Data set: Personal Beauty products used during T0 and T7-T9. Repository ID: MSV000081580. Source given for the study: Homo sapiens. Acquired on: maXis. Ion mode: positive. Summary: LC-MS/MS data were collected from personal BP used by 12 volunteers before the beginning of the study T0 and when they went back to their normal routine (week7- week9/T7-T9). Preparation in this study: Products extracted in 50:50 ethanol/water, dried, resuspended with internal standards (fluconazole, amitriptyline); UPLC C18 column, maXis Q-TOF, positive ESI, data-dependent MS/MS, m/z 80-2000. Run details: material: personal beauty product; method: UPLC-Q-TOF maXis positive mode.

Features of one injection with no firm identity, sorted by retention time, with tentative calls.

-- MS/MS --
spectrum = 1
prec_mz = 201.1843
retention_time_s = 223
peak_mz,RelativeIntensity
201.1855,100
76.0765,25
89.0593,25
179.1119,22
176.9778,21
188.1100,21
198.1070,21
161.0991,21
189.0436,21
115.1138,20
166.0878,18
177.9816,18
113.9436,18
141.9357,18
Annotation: Ion formula probably C12H25O2+. A better scan would help confirm this. Some main peaks are unassigned, so the spectrum may be mixed.

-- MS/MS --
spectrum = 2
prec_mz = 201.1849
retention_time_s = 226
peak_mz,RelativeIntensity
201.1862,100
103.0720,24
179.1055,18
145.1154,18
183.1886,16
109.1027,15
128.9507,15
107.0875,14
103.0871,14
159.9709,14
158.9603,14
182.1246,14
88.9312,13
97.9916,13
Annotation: Ion formula probably C12H25O2+. A better scan would help confirm this. Some main peaks are unassigned, so the spectrum may be mixed.

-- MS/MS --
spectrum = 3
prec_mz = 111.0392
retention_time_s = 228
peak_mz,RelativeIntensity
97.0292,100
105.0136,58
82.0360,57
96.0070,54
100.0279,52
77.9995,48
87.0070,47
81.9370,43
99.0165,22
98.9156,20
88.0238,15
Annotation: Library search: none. No confident formula.

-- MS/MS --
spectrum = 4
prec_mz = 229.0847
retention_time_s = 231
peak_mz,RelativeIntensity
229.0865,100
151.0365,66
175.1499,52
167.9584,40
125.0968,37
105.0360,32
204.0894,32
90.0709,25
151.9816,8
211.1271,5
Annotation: Ion formula probably C14H13O3+. A better scan would help confirm this. Some main peaks are unassigned, so the spectrum may be mixed.

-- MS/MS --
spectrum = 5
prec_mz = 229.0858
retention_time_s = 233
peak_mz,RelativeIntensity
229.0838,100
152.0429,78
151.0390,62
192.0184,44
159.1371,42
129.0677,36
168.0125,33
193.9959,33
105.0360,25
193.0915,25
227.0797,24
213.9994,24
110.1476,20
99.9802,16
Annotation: Ion formula probably C14H13O3+. A better scan would help confirm this. Some main peaks are unassigned, so the spectrum may be mixed.

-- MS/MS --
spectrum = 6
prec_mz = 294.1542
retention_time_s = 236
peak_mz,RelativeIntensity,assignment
157.0491,100,C7H9O4+
203.0920,47,C9H15O5+ (C3H9NO2 lost)
115.0392,19,C5H7O3+
277.1234,15,
158.0513,13,
156.9677,12,
207.1166,12,
185.0551,10,
152.0502,9,C11H6N+
126.0235,8,
231.0896,8,
253.0330,7,
213.0755,7,C10H13O5+ (C2H11NO2 lost)
154.0201,7,
Annotation: [M+NH4]+ of C12H20O7; a weak lead is Triethyl citrate, CCOC(=O)CC(O)(CC(=O)OCC)C(=O)OCC or something close to it. This ion alone may not settle the call. Confidence 0.52.

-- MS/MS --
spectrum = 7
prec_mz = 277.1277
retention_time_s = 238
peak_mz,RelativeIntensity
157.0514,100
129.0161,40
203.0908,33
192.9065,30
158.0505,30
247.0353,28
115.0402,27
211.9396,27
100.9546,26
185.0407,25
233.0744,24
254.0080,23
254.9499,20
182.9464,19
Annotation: Ion formula probably C12H21O7+. Some main peaks are unassigned, so the spectrum may be mixed.

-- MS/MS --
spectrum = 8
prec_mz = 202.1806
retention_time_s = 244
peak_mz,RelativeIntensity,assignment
202.1803,100,C11H24NO2+ precursor
76.0750,76,C3H10NO+
127.1120,13,C8H15O+ (C3H9NO lost)
185.1548,9,C11H21O2+ (NH3 lost)
83.0874,6,
103.0760,6,C5H11O2+ (C6H13N lost)
184.1702,5,C11H22NO+ (H2O lost)
179.1102,5,
89.0600,4,
168.1905,4,
149.9836,3,
77.0630,3,
185.1753,3,
199.1861,3,
Annotation: Ion formula probably C11H24NO2+. A better scan would help confirm this. Confidence 0.83.
Possible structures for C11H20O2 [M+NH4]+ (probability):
- delta-Undecalactone, CCCCCCC1CCCC(=O)O1, p=11%
- gamma-Undecalactone, CCCCCCCC1CCC(=O)O1, p=4%
- CCCCCCC1(C)CCC(=O)O1, p=4%
- not listed, p=81%

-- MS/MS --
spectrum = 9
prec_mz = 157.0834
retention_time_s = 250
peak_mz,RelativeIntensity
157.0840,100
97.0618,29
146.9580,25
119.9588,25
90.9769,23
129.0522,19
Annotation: Ion formula probably C6H14NaO3+. This ion alone may not settle the call.

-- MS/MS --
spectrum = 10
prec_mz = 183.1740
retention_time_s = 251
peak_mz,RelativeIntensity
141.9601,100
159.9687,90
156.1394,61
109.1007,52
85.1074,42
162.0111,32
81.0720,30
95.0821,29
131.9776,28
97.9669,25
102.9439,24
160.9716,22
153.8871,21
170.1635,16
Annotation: Ion formula probably C12H23O+. This spectrum alone may not be enough to confirm it. Some main peaks are unassigned, so the spectrum may be mixed.

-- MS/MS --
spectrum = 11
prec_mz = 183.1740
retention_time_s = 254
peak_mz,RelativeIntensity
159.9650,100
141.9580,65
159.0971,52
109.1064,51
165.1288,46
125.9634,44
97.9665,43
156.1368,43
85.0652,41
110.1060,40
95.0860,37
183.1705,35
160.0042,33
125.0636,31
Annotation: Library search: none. No confident formula. Small ions: 95.0860 C7H11+.

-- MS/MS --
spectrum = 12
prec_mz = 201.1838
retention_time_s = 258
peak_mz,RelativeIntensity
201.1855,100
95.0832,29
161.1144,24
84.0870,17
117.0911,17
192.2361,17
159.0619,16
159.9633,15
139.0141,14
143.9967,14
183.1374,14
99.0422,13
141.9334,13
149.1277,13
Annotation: Ion formula probably C12H25O2+. A better scan would help confirm this. Some main peaks are unassigned, so the spectrum may be mixed.

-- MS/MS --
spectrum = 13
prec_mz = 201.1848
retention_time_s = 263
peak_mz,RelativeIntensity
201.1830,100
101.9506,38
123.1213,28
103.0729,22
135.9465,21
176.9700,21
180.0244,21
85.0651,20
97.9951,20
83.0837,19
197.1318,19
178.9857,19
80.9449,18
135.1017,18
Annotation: Ion formula probably C12H25O2+. Some main peaks are unassigned, so the spectrum may be mixed.

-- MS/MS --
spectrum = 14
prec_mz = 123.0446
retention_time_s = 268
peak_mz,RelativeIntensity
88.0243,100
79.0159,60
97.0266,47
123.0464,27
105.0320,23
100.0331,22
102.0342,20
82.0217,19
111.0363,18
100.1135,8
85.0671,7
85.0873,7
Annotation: Ion formula probably C7H7O2+. This spectrum alone may not be enough to confirm it. Some main peaks are unassigned, so the spectrum may be mixed.

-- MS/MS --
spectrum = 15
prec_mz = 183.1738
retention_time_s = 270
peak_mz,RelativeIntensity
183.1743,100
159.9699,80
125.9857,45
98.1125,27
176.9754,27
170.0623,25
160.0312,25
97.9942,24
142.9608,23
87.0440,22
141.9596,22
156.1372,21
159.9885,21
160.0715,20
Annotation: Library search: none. No confident formula.

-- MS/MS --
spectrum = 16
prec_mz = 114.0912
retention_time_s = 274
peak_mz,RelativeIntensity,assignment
114.0915,100,C6H12NO+ precursor
96.0811,12,C6H10N+ (H2O lost)
82.8973,7,
Annotation: Ion C6H12NO+, likely [M+H]+ of C6H11NO; structure open. A better scan would help confirm this. Confidence 0.88.

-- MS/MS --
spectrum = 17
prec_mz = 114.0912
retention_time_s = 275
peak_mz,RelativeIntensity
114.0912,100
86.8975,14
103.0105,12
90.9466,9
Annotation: Ion formula probably C6H12NO+.

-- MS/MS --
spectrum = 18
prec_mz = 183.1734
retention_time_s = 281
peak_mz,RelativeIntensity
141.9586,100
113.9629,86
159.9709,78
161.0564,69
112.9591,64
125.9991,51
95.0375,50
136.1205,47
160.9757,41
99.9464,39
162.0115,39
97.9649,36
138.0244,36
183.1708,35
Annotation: Ion formula probably C12H23O+. A better scan would help confirm this. Some main peaks are unassigned, so the spectrum may be mixed.

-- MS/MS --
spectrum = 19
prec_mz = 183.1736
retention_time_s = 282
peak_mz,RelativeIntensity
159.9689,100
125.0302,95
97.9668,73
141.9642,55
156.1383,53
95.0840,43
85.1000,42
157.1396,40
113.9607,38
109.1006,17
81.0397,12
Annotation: Ion formula probably C12H23O+. A better scan would help confirm this. Some main peaks are unassigned, so the spectrum may be mixed.

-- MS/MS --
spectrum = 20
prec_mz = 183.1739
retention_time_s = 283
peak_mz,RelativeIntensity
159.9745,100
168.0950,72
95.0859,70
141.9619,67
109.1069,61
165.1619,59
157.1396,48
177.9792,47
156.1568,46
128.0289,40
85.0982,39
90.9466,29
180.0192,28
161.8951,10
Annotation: Ion formula probably C12H23O+. A better scan would help confirm this. Some main peaks are unassigned, so the spectrum may be mixed.

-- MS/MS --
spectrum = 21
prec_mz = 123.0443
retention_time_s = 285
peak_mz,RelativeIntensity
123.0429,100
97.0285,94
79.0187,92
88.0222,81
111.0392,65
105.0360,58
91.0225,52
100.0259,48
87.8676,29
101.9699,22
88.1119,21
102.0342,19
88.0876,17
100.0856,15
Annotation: Ion formula probably C7H7O2+. This spectrum alone may not be enough to confirm it.

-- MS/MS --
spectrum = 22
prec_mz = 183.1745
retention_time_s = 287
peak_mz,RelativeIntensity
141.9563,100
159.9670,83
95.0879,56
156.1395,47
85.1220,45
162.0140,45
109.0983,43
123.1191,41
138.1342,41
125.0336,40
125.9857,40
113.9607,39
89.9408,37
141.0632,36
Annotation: Ion formula probably C12H23O+. Some main peaks are unassigned, so the spectrum may be mixed.

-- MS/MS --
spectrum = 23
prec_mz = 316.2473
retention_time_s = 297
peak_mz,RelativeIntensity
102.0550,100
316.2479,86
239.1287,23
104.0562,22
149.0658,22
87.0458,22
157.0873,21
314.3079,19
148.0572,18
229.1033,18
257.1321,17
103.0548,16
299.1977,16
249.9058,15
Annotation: Ion formula probably C17H34NO4+. A better scan would help confirm this.

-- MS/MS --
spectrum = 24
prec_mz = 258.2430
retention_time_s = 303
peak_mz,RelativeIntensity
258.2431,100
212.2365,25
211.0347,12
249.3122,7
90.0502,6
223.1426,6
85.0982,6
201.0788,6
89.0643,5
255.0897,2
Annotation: Ion formula probably C15H32NO2+.

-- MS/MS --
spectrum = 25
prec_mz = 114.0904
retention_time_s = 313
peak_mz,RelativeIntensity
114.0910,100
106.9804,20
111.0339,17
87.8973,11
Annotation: Ion formula probably C6H12NO+. A better scan would help confirm this.

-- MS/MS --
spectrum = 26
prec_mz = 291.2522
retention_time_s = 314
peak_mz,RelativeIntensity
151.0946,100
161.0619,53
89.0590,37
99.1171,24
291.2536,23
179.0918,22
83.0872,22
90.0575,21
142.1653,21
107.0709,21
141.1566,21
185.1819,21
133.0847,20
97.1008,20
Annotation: Ion formula probably C16H35O4+. Some main peaks are unassigned, so the spectrum may be mixed.

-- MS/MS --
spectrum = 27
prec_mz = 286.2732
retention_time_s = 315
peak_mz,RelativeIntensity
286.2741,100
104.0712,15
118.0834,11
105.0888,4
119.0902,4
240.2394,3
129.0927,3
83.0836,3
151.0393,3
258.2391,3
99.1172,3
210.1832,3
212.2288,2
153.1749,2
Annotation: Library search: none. No confident formula. Small ions: 104.0712 C4H10NO2+, 99.1172 C7H15+.

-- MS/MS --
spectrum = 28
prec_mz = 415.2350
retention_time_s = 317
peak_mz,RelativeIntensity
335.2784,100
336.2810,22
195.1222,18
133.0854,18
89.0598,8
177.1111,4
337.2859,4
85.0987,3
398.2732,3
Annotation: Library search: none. No confident formula. Neutral losses: SO3 to 335.2784. Small ions: 89.0598 C4H9O2+.

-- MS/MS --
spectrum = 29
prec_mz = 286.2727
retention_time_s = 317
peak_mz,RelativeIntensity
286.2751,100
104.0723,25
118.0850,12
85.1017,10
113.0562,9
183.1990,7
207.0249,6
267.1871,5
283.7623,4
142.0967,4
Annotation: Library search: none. No confident formula. Small ions: 118.0850 C5H12NO2+, 85.1017 C6H13+.
